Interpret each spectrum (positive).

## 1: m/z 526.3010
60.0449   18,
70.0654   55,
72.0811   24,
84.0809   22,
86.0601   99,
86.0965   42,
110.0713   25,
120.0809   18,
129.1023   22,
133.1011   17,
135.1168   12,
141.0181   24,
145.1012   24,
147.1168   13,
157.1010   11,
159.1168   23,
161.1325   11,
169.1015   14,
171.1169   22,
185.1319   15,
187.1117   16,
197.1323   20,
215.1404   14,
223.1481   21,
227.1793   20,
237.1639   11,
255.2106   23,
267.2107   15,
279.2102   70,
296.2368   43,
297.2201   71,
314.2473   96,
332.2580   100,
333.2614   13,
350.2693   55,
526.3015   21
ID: C27H44NO9+; most likely C27H43NO9 as [M+H]+. No structure assigned. Class: Steroids and steroid derivatives. tR 3.3 min.
Assigned peaks: m/z 526.3015 C27H44NO9+ precursor; m/z 350.2693 C21H36NO3+; m/z 332.2580 C21H34NO2+; m/z 314.2473 C21H32NO+; m/z 297.2201 C21H29O+; m/z 296.2368 C21H30N+; m/z 279.2102 C21H27+; m/z 267.2107 C20H27+; m/z 255.2106 C19H27+; m/z 237.1639 C18H21+; m/z 227.1793 C17H23+; m/z 223.1481 C17H19+; m/z 197.1323 C15H17+; m/z 187.1117 C13H15O+; m/z 185.1319 C14H17+; m/z 171.1169 C13H15+; m/z 169.1015 C13H13+; m/z 161.1325 C12H17+; m/z 159.1168 C12H15+; m/z 157.1010 C12H13+; m/z 147.1168 C11H15+; m/z 145.1012 C11H13+; m/z 141.0181 C6H5O4+; m/z 135.1168 C10H15+; m/z 133.1011 C10H13+; m/z 120.0809 C8H10N+; m/z 86.0965 C5H12N+; m/z 86.0601 C4H8NO+; m/z 84.0809 C5H10N+; m/z 72.0811 C4H10N+; m/z 70.0654 C4H8N+; m/z 60.0449 C2H6NO+

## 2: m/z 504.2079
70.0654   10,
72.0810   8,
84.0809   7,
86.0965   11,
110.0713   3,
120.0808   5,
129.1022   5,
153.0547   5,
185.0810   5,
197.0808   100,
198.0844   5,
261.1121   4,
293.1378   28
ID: By mass alone: 120.0808 C8H10N+, 86.0965 C5H12N+, 84.0809 C5H10N+, 72.0810 C4H10N+, 70.0654 C4H8N+. tR 3.3 min.

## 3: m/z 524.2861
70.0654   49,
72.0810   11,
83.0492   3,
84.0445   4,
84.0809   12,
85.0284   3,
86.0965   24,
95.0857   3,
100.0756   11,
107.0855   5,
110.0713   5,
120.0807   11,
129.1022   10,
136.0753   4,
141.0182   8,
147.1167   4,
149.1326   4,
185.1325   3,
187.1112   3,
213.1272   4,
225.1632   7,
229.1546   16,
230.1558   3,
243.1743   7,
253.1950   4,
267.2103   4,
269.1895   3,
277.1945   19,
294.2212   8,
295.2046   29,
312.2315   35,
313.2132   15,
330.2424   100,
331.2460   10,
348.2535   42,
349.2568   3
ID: Best ion formula, uncertain: C27H42NO9+. tR 3.3 min.
Assigned peaks: m/z 348.2535 C21H34NO3+; m/z 330.2424 C21H32NO2+; m/z 312.2315 C21H30NO+; m/z 295.2046 C21H27O+; m/z 294.2212 C21H28N+; m/z 277.1945 C21H25+; m/z 243.1743 C17H23O+; m/z 225.1632 C17H21+; m/z 149.1326 C11H17+; m/z 141.0182 C6H5O4+; m/z 136.0753 C8H10NO+; m/z 120.0807 C8H10N+; m/z 107.0855 C8H11+; m/z 100.0756 C5H10NO+; m/z 86.0965 C5H12N+; m/z 84.0809 C5H10N+; m/z 84.0445 C4H6NO+; m/z 72.0810 C4H10N+; m/z 70.0654 C4H8N+

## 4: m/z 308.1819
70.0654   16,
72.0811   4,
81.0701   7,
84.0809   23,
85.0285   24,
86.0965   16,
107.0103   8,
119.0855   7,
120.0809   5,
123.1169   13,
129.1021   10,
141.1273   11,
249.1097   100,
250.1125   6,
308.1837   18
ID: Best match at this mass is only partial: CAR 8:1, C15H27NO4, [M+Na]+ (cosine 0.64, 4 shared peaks). Precursor loses C3H9N to 249.1097. By mass alone: 141.1273 C9H17O+, 129.1021 C6H13N2O+, 123.1169 C9H15+, 86.0965 C5H12N+, 85.0285 C4H5O2+, 84.0809 C5H10N+, 81.0701 C6H9+, 70.0654 C4H8N+. tR 3.3 min.

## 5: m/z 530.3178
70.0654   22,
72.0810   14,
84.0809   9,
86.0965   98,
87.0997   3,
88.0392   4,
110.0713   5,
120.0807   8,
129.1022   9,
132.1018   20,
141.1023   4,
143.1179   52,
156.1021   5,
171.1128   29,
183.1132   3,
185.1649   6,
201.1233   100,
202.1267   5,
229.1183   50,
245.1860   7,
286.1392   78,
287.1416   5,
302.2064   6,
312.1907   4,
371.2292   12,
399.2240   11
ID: Tentatively CCC(C)C(N)C(=O)NCC(=O)NC(CC(=O)O)C(=O)NC(CC(C)C)C(=O)NC(C(=O)O)C(C)CC or a related isomer (C24H43N5O8, [M+H]+). tR 3.4 min.
Assigned peaks: m/z 399.2240 C18H31N4O6+; m/z 371.2292 C17H31N4O5+; m/z 302.2064 C14H28N3O4+; m/z 286.1392 C12H20N3O5+; m/z 245.1860 C12H25N2O3+; m/z 229.1183 C10H17N2O4+; m/z 201.1233 C9H17N2O3+; m/z 185.1649 C10H21N2O+; m/z 171.1128 C8H15N2O2+; m/z 156.1021 C8H14NO2+; m/z 143.1179 C7H15N2O+; m/z 141.1023 C7H13N2O+; m/z 132.1018 C6H14NO2+; m/z 129.1022 C6H13N2O+; m/z 120.0807 C8H10N+; m/z 110.0713 C5H8N3+; m/z 86.0965 C5H12N+; m/z 84.0809 C5H10N+; m/z 72.0810 C4H10N+; m/z 70.0654 C4H8N+

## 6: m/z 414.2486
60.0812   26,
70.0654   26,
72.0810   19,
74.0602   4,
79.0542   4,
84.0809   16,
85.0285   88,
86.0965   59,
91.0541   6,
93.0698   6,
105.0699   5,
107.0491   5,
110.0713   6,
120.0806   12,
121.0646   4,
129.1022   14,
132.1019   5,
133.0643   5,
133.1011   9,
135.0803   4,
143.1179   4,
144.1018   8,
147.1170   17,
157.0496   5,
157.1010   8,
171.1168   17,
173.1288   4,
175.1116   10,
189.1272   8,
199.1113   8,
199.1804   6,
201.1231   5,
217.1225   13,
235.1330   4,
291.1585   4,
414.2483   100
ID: Tentatively the lipid CAR 14:3;O3 (C21H35NO7, [M+H]+). tR 3.4 min.
Assigned peaks: m/z 414.2483 C21H36NO7+ precursor; m/z 235.1330 C14H19O3+; m/z 217.1225 C14H17O2+; m/z 199.1113 C14H15O+; m/z 189.1272 C13H17O+; m/z 175.1116 C12H15O+; m/z 171.1168 C13H15+; m/z 157.1010 C12H13+; m/z 157.0496 C7H9O4+; m/z 147.1170 C11H15+; m/z 144.1018 C7H14NO2+; m/z 135.0803 C9H11O+; m/z 133.1011 C10H13+; m/z 133.0643 C9H9O+; m/z 132.1019 C6H14NO2+; m/z 121.0646 C8H9O+; m/z 120.0806 C8H10N+; m/z 107.0491 C7H7O+; m/z 105.0699 C8H9+; m/z 93.0698 C7H9+; m/z 91.0541 C7H7+; m/z 86.0965 C5H12N+; m/z 85.0285 C4H5O2+; m/z 84.0809 C5H10N+; m/z 79.0542 C6H7+; m/z 74.0602 C3H8NO+; m/z 72.0810 C4H10N+; m/z 70.0654 C4H8N+; m/z 60.0812 C3H10N+

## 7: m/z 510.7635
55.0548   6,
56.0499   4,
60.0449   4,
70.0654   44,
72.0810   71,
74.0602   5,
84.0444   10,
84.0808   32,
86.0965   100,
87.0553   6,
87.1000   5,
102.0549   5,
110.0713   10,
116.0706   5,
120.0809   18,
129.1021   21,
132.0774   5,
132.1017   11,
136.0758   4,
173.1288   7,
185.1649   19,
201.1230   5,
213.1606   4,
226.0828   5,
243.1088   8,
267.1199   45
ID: By mass alone: 173.1288 C8H17N2O2+, 132.1017 C6H14NO2+, 129.1021 C6H13N2O+, 120.0809 C8H10N+, 110.0713 C5H8N3+, 102.0549 C4H8NO2+, 87.0553 C3H7N2O+, 86.0965 C5H12N+, 84.0808 C5H10N+, 84.0444 C4H6NO+, 74.0602 C3H8NO+, 72.0810 C4H10N+, 70.0654 C4H8N+, 55.0548 C4H7+. tR 3.4 min.

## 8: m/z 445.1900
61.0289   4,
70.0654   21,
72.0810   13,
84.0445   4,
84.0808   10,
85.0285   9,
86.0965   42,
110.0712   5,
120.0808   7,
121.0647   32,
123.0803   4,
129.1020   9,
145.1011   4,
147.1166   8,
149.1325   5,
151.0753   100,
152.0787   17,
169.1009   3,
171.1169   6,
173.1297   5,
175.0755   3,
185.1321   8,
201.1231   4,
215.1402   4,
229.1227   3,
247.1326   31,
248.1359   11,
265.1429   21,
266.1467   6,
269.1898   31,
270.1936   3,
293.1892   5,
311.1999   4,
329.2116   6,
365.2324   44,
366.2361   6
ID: Formula candidates: C22H29N4O4S+ 0.62. The first would be C22H28N4O4S as [M+H]+. If C22H29N4O4S+: assigned ions: 365.2324 C22H29N4O+, 269.1898 C19H25O+, 265.1429 C15H21O4+, 247.1326 C15H19O3+, 185.1321 C14H17+, 171.1169 C13H15+, 151.0753 C9H11O2+, 149.1325 C11H17+, 147.1166 C11H15+, 129.1020 C6H13N2O+, 123.0803 C8H11O+, 121.0647 C8H9O+, 120.0808 C8H10N+, 110.0712 C5H8N3+, 86.0965 C5H12N+, 85.0285 C4H5O2+, 84.0808 C5H10N+, 72.0810 C4H10N+, 70.0654 C4H8N+. Precursor loses SO3 to 365.2324. tR 3.4 min.

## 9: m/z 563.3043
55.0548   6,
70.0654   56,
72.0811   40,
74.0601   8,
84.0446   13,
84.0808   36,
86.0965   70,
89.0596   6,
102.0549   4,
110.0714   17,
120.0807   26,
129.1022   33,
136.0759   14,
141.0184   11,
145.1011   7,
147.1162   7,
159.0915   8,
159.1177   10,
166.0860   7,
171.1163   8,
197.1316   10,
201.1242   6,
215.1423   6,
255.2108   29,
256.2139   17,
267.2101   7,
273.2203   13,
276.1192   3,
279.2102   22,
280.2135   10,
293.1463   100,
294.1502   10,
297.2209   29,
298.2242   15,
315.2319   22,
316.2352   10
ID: By mass alone: 171.1163 C13H15+, 159.0915 C10H11N2+, 147.1162 C11H15+, 145.1011 C11H13+, 141.0184 C6H5O4+, 136.0759 C8H10NO+, 129.1022 C6H13N2O+, 120.0807 C8H10N+, 110.0714 C5H8N3+, 89.0596 C4H9O2+, 86.0965 C5H12N+, 84.0808 C5H10N+, 84.0446 C4H6NO+, 74.0601 C3H8NO+, 72.0811 C4H10N+, 70.0654 C4H8N+, 55.0548 C4H7+. tR 3.4 min.

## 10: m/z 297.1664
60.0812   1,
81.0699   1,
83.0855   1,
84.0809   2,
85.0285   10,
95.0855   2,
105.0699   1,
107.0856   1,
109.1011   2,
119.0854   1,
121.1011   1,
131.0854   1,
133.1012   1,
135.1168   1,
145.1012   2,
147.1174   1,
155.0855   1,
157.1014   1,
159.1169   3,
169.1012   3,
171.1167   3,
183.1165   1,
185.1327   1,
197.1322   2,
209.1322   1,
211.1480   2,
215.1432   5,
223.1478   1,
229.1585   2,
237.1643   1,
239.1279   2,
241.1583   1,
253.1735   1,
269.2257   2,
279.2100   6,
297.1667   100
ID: By mass alone: 171.1167 C13H15+, 169.1012 C13H13+, 159.1169 C12H15+, 157.1014 C12H13+, 155.0855 C12H11+, 147.1174 C11H15+, 145.1012 C11H13+, 135.1168 C10H15+, 133.1012 C10H13+, 131.0854 C10H11+, 121.1011 C9H13+, 119.0854 C9H11+, 109.1011 C8H13+, 107.0856 C8H11+, 105.0699 C8H9+, 95.0855 C7H11+, 85.0285 C4H5O2+, 84.0809 C5H10N+, 83.0855 C6H11+, 81.0699 C6H9+, 60.0812 C3H10N+. tR 3.4 min.

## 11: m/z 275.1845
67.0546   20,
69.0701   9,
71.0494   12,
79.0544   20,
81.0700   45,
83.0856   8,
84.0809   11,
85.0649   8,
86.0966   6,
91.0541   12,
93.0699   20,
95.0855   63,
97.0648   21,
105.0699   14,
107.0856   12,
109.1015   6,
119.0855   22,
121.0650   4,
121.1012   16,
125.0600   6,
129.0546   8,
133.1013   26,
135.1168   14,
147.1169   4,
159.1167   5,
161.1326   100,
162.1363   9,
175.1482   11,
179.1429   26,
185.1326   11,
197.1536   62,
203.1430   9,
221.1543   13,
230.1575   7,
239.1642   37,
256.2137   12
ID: Precursor loses 2 H2O to 239.1642. By mass alone: 161.1326 C12H17+, 159.1167 C12H15+, 135.1168 C10H15+, 133.1013 C10H13+, 129.0546 C6H9O3+, 121.1012 C9H13+, 119.0855 C9H11+, 109.1015 C8H13+, 107.0856 C8H11+, 105.0699 C8H9+, 97.0648 C6H9O+, 95.0855 C7H11+, 93.0699 C7H9+, 91.0541 C7H7+, 86.0966 C5H12N+, 85.0649 C5H9O+, 84.0809 C5H10N+, 83.0856 C6H11+, 81.0700 C6H9+, 79.0544 C6H7+, 71.0494 C4H7O+, 69.0701 C5H9+, 67.0546 C5H7+. tR 3.4 min.

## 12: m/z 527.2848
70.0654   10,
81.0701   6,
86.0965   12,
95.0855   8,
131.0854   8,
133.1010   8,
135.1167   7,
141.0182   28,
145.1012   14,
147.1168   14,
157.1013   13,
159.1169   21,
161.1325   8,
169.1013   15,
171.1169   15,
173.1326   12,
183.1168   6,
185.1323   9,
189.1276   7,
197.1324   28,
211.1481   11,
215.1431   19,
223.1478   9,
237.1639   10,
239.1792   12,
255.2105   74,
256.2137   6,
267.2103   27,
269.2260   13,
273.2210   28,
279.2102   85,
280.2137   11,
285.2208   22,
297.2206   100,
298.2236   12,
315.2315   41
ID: By mass alone: 173.1326 C13H17+, 171.1169 C13H15+, 169.1013 C13H13+, 161.1325 C12H17+, 159.1169 C12H15+, 157.1013 C12H13+, 147.1168 C11H15+, 145.1012 C11H13+, 141.0182 C6H5O4+, 135.1167 C10H15+, 133.1010 C10H13+, 131.0854 C10H11+, 95.0855 C7H11+, 86.0965 C5H12N+, 81.0701 C6H9+, 70.0654 C4H8N+. tR 3.5 min.

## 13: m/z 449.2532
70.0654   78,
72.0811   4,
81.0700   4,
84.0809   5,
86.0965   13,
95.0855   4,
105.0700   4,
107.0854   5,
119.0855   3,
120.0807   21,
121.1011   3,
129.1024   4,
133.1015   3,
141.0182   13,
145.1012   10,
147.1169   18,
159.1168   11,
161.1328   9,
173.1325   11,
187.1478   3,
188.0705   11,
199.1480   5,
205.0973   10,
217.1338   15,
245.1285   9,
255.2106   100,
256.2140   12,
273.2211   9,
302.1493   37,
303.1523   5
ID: By mass alone: 173.1325 C13H17+, 161.1328 C12H17+, 159.1168 C12H15+, 147.1169 C11H15+, 145.1012 C11H13+, 141.0182 C6H5O4+, 120.0807 C8H10N+, 107.0854 C8H11+, 86.0965 C5H12N+, 70.0654 C4H8N+. tR 3.5 min.

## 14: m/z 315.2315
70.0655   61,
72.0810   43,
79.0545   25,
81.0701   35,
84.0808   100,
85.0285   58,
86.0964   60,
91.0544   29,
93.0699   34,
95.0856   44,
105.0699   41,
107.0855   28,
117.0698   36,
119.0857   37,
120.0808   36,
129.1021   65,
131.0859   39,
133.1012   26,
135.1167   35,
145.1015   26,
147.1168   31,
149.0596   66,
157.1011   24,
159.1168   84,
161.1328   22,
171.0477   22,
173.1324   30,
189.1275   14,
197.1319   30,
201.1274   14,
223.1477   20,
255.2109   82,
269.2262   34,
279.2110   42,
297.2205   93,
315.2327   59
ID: Precursor loses H2O to 297.2205, 2 H2O to 279.2110, CH2O2 to 269.2262, C2H4O2 to 255.2109. By mass alone: 173.1324 C13H17+, 161.1328 C12H17+, 159.1168 C12H15+, 157.1011 C12H13+, 147.1168 C11H15+, 145.1015 C11H13+, 135.1167 C10H15+, 133.1012 C10H13+, 131.0859 C10H11+, 119.0857 C9H11+, 117.0698 C9H9+, 107.0855 C8H11+, 105.0699 C8H9+, 95.0856 C7H11+, 93.0699 C7H9+, 91.0544 C7H7+, 86.0964 C5H12N+, 85.0285 C4H5O2+, 84.0808 C5H10N+, 81.0701 C6H9+, 79.0545 C6H7+, 72.0810 C4H10N+, 70.0655 C4H8N+. tR 3.5 min.

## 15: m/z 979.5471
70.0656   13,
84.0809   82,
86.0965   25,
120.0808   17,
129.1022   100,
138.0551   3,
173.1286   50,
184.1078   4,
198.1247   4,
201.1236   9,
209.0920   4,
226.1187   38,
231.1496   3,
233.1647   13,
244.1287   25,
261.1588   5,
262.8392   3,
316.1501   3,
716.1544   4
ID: By mass alone: 173.1286 C8H17N2O2+, 129.1022 C6H13N2O+, 120.0808 C8H10N+, 86.0965 C5H12N+, 84.0809 C5H10N+, 70.0656 C4H8N+. tR 3.5 min.

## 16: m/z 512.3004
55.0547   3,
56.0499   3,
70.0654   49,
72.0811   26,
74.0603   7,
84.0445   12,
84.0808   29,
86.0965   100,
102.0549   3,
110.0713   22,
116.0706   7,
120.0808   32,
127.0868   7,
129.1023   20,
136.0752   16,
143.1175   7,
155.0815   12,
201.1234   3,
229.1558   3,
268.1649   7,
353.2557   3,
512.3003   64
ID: By mass alone: 155.0815 C7H11N2O2+, 129.1023 C6H13N2O+, 127.0868 C6H11N2O+, 120.0808 C8H10N+, 116.0706 C5H10NO2+, 110.0713 C5H8N3+, 86.0965 C5H12N+, 84.0808 C5H10N+, 84.0445 C4H6NO+, 74.0603 C3H8NO+, 72.0811 C4H10N+, 70.0654 C4H8N+. tR 3.5 min.

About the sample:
Sample origin: Homo sapiens
Acquired on: Q Exactive
Preparation in this study: Stool (about 30 mg) extracted; C18 reversed-phase LC-MS/MS, positive mode, Q Exactive; 5 µL injection.
Clinical group: inflammatory bowel disease
Material: feces
Method: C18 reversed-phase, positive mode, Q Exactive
Study: SEED - Hyperbaric
Accession: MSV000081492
